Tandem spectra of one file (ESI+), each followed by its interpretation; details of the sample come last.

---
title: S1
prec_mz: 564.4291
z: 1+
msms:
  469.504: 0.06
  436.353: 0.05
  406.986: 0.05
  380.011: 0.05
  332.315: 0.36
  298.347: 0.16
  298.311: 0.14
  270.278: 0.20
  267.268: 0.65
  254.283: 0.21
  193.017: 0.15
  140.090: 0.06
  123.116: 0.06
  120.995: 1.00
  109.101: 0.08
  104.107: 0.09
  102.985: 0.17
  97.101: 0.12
Ranked ion formulas (unconfirmed): C30H62NO6S+ 0.59. Assuming C30H62NO6S+: fragments: 332.315 C19H42NO3+, 298.347 C20H44N+, 298.311 C19H40NO+, 270.278 C17H36NO+, 267.268 C18H35O+, 193.017 C6H9O5S+, 123.116 C9H15+, 120.995 C3H5O3S+, 109.101 C8H13+, 104.107 C5H14NO+, 102.985 C3H3O2S+, 97.101 C7H13+. RT = 2055 s

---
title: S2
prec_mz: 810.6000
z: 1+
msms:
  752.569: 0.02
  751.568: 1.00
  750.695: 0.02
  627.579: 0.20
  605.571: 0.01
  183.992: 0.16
The ion is C46H85NO8P+. A better scan would help confirm this. RT = 2968 s

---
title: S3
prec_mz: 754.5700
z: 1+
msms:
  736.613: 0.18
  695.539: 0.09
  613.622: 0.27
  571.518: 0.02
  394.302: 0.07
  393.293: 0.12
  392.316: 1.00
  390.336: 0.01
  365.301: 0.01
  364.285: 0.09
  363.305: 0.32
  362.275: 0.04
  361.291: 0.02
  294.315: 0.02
Best ion formula, uncertain: C43H81NO7P+. (p = 0.64). RT = 3113 s.
Fragment ions: 695.539 C41H76O6P+ loss of C2H5NO; 392.316 C24H42NO3+; 364.285 C22H38NO3+; 363.305 C27H39+

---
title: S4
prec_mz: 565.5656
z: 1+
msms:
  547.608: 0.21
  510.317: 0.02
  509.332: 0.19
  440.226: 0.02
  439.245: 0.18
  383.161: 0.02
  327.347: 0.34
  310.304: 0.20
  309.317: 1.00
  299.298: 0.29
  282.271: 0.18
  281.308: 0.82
The ion is C36H73N2O2+. A better scan would help confirm this. RT = 3152 s

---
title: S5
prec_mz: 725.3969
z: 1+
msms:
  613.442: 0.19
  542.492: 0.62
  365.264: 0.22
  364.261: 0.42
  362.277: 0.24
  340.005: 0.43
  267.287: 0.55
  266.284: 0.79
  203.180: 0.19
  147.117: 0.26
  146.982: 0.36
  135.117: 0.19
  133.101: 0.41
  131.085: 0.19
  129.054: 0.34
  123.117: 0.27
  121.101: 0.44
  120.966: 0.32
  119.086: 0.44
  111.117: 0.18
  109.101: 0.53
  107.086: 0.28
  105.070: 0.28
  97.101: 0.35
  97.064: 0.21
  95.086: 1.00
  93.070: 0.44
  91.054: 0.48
Low-mass fragments fit 147.117 C11H15+, 135.117 C10H15+, 133.101 C10H13+, 131.085 C10H11+, 129.054 C6H9O3+, 123.117 C9H15+, 121.101 C9H13+, 119.086 C9H11+, 111.117 C8H15+, 109.101 C8H13+, 107.086 C8H11+, 105.070 C8H9+, 97.101 C7H13+, 97.064 C6H9O+, 95.086 C7H11+, 93.070 C7H9+, 91.054 C7H7+. Commonly read as 91.054 (benzyl or tropylium), though other structures fit. RT = 3245 s

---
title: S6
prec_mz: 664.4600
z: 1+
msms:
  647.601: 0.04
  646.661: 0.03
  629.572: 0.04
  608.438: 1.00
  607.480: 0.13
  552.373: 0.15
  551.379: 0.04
Ranked ion formulas (unconfirmed): C34H66NO11+ 0.15. RT = 3246 s

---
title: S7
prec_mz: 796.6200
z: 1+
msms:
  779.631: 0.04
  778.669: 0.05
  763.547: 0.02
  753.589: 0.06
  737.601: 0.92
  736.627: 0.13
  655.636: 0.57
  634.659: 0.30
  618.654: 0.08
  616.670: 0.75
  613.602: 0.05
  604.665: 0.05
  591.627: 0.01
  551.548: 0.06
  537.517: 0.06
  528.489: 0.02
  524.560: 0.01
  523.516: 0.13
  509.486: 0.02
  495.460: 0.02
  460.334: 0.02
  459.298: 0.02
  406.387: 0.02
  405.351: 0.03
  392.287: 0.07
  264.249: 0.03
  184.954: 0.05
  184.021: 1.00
Best ion formula, uncertain: C46H87NO7P+. RT = 3360 s

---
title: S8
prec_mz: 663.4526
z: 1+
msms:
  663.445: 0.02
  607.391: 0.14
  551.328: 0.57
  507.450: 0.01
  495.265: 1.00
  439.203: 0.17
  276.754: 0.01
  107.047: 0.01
Likely Tris(2,4-di-tert-butylphenyl)phosphate, CC(C)(C)c1ccc(OP(=O)(Oc2ccc(C(C)(C)C)cc2C(C)(C)C)Oc2ccc(C(C)(C)C)cc2C(C)(C)C)c(C(C)(C)C)c1 or a close isomer (C42H63O4P, [M+H]+). Likely class: Organic phosphoric acids and derivatives. (p = 0.75). RT = 3365 s.
Ranked candidates for C42H63O4P [M+H]+: Tris(2,4-di-tert-butylphenyl)phosphate, CC(C)(C)c1ccc(OP(=O)(Oc2ccc(C(C)(C)C)cc2C(C)(C)C)Oc2ccc(C(C)(C)C)cc2C(C)(C)C)c(C(C)(C)C)c1 0.40; tris(3,5-ditert-butylphenyl) phosphate, CC(C)(C)c1cc(OP(=O)(Oc2cc(C(C)(C)C)cc(C(C)(C)C)c2)Oc2cc(C(C)(C)C)cc(C(C)(C)C)c2)cc(C(C)(C)C)c1 0.04; something else 0.56
Fragment ions: 607.391 C38H56O4P+ loss of C4H8; 551.328 C34H48O4P+; 495.265 C30H40O4P+; 439.203 C26H32O4P+

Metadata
Source: Homo sapiens
Acquired on: LTQ Orbitrap Velos
Preparation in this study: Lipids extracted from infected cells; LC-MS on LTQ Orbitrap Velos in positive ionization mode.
Treatment: mock infection
Material: cells
Dose: MOI 5
Strain: 2B4
Time: 12 h post-infection
Method: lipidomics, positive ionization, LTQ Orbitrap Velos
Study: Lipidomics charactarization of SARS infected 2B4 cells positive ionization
